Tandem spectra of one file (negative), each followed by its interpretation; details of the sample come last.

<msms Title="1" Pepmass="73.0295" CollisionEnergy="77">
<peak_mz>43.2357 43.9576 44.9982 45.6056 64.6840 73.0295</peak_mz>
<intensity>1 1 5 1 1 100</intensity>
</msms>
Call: The ion is C3H5O2-. This scan alone may not settle the call. Confidence 0.98. Observed at 5.2 min.
Candidates for C3H6O2 [M-H]-, with the chance of each: 26% propionate, CCC(=O)O; 74% none of these
Peak assignments: 73.0295: C3H5O2- precursor; 44.9982: CHO2- (C2H4 lost)

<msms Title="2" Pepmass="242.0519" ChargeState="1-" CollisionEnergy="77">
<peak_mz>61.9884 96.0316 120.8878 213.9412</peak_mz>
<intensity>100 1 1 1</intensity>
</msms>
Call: Ion formula probably C6H12NO9-. Confidence 0.54. Observed at 5.1 min.

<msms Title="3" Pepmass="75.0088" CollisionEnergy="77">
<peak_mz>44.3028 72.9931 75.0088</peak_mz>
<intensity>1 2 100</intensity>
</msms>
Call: The ion is C2H3O3-. This scan alone may not settle the call. Observed at 5.2 min.

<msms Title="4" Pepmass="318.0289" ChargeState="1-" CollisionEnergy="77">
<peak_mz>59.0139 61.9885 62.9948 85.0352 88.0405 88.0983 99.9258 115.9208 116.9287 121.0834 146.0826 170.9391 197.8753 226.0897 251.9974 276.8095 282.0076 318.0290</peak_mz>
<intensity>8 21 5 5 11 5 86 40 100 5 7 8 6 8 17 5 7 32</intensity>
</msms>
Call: Low-mass fragments fit 88.0405 C3H6NO2-, 59.0139 C2H3O2-. Observed at 5.2 min.

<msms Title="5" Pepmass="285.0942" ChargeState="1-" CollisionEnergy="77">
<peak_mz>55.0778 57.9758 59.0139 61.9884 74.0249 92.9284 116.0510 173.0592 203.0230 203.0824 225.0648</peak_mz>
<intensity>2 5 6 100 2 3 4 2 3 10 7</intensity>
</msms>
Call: Low-mass fragments fit 59.0139 C2H3O2-. Candidate ion formulas, none certain: C8H17N2O9- 0.74. Observed at 5.1 min.

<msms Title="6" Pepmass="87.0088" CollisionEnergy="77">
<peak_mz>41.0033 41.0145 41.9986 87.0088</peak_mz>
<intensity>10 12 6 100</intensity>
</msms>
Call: The ion is C3H3O3-. The spectrum may be mixed. Observed at 5.0 min.

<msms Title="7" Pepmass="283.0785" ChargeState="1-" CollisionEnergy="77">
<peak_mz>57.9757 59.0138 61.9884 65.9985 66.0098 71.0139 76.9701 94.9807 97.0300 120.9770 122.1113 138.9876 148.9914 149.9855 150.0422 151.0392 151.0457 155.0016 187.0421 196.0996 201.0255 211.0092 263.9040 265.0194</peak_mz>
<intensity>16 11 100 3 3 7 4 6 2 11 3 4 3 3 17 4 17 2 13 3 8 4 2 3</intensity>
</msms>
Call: Low-mass fragments fit 71.0139 C3H3O2-, 59.0138 C2H3O2-. Candidate ion formulas, none certain: C8H15N2O9- 0.25. The spectrum may be mixed. Observed at 5.1 min.

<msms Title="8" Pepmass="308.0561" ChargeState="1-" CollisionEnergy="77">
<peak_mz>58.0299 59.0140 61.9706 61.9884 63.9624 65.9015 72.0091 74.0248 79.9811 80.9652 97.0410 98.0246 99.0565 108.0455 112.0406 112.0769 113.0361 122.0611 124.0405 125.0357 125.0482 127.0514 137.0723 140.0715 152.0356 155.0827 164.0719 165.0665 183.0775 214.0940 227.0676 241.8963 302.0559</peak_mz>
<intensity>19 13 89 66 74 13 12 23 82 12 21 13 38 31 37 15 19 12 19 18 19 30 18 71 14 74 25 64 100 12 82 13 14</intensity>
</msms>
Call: Candidate ion formulas, none certain: C9H14N3O7S- 0.73. If C9H14N3O7S-: assigned ions: 227.0676 C9H11N2O5-, 183.0775 C8H11N2O3-, 165.0665 C8H9N2O2-, 164.0719 C9H10NO2-, 155.0827 C7H11N2O2-, 152.0356 C7H6NO3-, 140.0715 C7H10NO2-, 137.0723 C7H9N2O-, 127.0514 C5H7N2O2-, 125.0357 C5H5N2O2-, 124.0405 C6H6NO2-, 122.0611 C7H8NO-, 113.0361 C4H5N2O2-, 112.0769 C6H10NO-, 112.0406 C5H6NO2-, 108.0455 C6H6NO-, 99.0565 C4H7N2O-, 98.0246 C4H4NO2-, 97.0410 C4H5N2O-, 80.9652 HO3S-, 74.0248 C2H4NO2-, 72.0091 C2H2NO2-, 59.0140 C2H3O2-, 58.0299 C2H4NO-. Observed at 5.1 min.

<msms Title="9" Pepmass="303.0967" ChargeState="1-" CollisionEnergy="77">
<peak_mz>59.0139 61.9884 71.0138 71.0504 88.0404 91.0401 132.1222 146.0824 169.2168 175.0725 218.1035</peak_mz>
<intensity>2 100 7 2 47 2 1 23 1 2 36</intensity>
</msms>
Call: Low-mass fragments fit 146.0824 C6H12NO3-, 88.0404 C3H6NO2-, 71.0138 C3H3O2-. Observed at 5.1 min.

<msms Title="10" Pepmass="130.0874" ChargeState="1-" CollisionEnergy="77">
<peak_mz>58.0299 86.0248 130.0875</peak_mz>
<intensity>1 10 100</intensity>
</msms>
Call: Ion C6H12NO2-, likely [M-H]- of C6H13NO2; structure open. Confidence 0.86. Observed at 5.2 min.
Peak assignments: 130.0875: C6H12NO2- precursor; 86.0248: C3H4NO2- (C3H8 lost); 58.0299: C2H4NO- (C4H8O lost)

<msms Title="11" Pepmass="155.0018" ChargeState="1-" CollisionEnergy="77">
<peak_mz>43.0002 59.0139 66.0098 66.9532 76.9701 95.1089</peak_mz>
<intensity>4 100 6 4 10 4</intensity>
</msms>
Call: Ion formula probably C3H7O5S-. This scan alone may not settle the call. Confidence 0.87. Observed at 5.1 min.
Peak assignments: 76.9701: CHO2S- (C2H6O3 lost); 59.0139: C2H3O2- (CH4O3S lost)

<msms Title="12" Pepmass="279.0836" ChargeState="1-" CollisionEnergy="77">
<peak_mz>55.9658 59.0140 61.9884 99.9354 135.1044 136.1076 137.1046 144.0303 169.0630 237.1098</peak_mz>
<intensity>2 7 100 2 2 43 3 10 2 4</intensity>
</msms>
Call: Ion formula probably C9H15N2O8-. Confidence 0.57. Observed at 5.1 min.
Peak assignments: 144.0303: C5H6NO4-; 59.0140: C2H3O2-

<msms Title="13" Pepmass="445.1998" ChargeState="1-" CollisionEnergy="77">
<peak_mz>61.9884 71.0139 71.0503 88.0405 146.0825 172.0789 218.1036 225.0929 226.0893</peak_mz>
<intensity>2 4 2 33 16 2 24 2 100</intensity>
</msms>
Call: Low-mass fragments fit 146.0825 C6H12NO3-, 88.0405 C3H6NO2-. Observed at 5.2 min.

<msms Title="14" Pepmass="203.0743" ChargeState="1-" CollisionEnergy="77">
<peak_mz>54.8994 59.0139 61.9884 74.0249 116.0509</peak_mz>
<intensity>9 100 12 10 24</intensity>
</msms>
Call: Low-mass fragments fit 74.0249 C2H4NO2-, 59.0139 C2H3O2-. Candidate ion formulas, none certain: C9H15O3S- 0.09. The spectrum may be mixed. Observed at 5.2 min.

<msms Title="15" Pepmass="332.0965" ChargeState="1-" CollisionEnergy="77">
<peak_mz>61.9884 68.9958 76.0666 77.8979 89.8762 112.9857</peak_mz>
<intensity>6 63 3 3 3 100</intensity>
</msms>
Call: Tentatively pantothenic acid, CC(C)(CO)C(O)C(=O)NCCC(=O)O (C9H17NO5, [M+CF3COO]-). Another ion of the same compound would help confirm this. Confidence 0.69. Observed at 5.2 min.
Peak assignments: 112.9857: C2F3O2-; 68.9958: CF3-

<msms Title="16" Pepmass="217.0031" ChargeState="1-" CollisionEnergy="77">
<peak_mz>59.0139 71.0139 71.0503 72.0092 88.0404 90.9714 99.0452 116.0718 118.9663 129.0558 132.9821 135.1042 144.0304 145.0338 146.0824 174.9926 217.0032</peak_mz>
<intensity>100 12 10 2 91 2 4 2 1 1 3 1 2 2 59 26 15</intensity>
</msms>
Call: Precursor loses C2H2O to 174.9926. Low-mass fragments fit 71.0139 C3H3O2-, 59.0139 C2H3O2-. Observed at 5.1 min.

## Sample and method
Sample origin: Mus musculus
Acquired on: Thermo orbitrap exploris 240
Material: differentiated brown adipocytes
Genotype: MBC knockout
Time: 2 h
Treatment: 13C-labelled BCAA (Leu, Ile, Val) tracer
This injection: chromatography: HILIC; ACQUITY UPLC BEH Amide (100 × 2.1mm, 1.7um); Cell
Project: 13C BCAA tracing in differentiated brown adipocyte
